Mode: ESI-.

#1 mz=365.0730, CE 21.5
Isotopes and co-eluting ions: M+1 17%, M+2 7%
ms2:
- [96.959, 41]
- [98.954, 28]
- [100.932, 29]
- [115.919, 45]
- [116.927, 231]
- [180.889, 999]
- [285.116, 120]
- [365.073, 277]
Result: Reads as inorganic or metal-containing ion. RT 1.2 min.

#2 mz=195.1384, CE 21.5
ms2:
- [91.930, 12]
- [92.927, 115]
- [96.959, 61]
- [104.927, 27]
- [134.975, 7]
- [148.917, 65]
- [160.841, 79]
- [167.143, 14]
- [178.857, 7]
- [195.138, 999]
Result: Reads as inorganic or metal-containing ion. The spectrum may be mixed. RT 1.2 min.

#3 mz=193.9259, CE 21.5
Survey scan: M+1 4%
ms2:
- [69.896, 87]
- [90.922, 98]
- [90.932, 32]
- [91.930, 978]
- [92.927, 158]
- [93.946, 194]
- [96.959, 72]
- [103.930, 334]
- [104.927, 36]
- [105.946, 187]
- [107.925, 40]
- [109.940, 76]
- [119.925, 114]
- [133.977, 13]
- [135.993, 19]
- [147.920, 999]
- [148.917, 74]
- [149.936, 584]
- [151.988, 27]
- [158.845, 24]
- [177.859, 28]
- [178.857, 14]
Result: Reads as inorganic or metal-containing ion. RT 1.2 min.

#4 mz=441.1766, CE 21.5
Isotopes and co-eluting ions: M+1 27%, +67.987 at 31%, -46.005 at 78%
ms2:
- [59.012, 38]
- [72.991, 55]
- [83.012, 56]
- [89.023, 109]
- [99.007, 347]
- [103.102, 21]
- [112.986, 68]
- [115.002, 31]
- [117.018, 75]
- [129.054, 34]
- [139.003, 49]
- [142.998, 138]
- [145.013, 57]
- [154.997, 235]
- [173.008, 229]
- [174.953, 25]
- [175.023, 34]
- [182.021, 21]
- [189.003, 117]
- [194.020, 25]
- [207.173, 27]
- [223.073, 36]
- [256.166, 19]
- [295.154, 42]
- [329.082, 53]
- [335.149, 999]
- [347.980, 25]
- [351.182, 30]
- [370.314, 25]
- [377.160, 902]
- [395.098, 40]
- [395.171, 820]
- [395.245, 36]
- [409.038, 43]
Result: Ion formula probably C21H29O10-. RT 1.2 min.
Annotated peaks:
142.998 = C5H3O5-
173.008 = C6H5O6-
189.003 = C6H5O7-
295.154 = C16H23O5-
335.149 = C18H23O6-
377.160 = C20H25O7-
395.171 = C20H27O8-

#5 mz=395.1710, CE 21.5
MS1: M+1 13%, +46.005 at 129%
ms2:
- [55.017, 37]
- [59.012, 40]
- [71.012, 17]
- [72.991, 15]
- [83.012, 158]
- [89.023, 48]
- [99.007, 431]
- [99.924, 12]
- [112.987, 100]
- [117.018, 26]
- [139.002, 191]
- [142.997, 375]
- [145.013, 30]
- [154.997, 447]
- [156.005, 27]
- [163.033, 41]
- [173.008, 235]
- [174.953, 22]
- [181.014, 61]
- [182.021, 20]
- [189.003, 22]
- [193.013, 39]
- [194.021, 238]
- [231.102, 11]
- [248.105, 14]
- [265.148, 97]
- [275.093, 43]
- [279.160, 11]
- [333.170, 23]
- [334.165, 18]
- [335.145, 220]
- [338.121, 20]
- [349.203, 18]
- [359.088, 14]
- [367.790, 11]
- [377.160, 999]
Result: Ion formula probably C20H27O8-. RT 1.2 min.

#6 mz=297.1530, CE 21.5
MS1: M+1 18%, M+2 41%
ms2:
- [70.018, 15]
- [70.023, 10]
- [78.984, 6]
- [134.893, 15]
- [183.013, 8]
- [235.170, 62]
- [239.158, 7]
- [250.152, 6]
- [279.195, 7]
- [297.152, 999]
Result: C16H25O3S-; most likely C16H26O3S as [M-H]-. No structure assigned. Class: Benzene and substituted derivatives. This scan alone may not settle the call. RT 1.2 min.
Annotated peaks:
183.013 = C8H7O3S-
235.170 = C15H23O2-
297.152 = C16H25O3S- precursor

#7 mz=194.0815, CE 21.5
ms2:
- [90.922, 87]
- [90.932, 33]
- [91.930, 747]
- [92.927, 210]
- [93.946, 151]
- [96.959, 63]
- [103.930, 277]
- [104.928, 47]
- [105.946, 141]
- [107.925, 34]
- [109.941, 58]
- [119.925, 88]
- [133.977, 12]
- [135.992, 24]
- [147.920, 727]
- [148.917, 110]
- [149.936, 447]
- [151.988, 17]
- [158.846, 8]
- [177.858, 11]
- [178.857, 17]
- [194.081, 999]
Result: Reads as inorganic or metal-containing ion. The spectrum may be mixed. RT 1.2 min.

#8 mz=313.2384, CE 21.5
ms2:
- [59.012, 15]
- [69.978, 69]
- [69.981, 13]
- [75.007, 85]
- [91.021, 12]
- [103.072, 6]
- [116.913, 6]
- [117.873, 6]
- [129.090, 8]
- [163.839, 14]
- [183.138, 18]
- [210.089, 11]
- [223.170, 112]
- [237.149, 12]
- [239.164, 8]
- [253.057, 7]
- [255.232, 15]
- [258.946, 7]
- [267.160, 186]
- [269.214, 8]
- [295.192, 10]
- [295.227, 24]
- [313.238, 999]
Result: Ion formula probably C18H33O4-. The spectrum may be mixed. RT 1.2 min.

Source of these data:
Sample origin: Solanum lycopersicum
Acquired on: Thermo Q Exactive Plus Orbitrap
Preparation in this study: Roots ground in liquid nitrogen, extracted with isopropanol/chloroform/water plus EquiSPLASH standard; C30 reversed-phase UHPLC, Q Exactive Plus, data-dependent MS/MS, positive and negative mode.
Strain: Moneymaker
Treatment: hypoxia (48 h waterlogging)
Method: C30 reversed phase, negative mode
Material: roots
Extract: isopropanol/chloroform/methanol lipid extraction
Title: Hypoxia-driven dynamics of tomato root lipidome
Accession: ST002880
